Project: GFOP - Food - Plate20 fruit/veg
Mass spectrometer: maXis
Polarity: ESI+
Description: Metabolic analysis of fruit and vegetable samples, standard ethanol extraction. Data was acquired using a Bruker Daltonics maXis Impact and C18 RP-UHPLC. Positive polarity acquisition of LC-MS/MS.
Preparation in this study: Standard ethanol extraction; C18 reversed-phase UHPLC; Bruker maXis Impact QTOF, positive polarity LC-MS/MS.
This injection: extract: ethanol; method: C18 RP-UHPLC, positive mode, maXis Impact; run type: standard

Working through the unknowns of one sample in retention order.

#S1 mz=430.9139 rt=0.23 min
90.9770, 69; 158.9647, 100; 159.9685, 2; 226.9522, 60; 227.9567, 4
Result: Reads as inorganic or metal-containing ion. (p = 0.80)

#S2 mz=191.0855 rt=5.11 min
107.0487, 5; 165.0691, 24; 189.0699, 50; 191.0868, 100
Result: Tentative composition C15H11+.

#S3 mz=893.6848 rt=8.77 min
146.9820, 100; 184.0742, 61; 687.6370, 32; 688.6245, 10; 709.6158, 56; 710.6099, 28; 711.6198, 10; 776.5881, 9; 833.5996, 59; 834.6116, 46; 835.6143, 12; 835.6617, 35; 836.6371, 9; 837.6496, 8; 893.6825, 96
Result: Probably PC 42:2, C50H96NO8P, as [M+Na]+. What was isolated is the M+1 isotope of that ion. (p = 0.74)

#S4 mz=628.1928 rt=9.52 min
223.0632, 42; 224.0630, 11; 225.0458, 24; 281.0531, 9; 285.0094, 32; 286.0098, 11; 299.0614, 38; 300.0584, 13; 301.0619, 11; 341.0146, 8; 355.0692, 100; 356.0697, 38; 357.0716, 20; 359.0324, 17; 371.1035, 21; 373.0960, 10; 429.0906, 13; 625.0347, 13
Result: Reads as siloxane background ion. (p = 0.95)

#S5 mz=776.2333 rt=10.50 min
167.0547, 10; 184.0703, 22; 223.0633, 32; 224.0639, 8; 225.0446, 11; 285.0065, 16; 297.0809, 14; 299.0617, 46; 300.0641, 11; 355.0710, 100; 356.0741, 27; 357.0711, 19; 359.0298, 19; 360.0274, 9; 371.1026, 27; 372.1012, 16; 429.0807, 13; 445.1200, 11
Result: Reads as siloxane background ion. (p = 0.95)

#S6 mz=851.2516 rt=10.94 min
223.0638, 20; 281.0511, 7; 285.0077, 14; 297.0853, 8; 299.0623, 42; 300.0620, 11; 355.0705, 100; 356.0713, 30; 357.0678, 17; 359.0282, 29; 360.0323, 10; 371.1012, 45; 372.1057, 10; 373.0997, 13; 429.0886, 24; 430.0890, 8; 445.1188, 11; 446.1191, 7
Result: Reads as siloxane background ion. (p = 0.95)
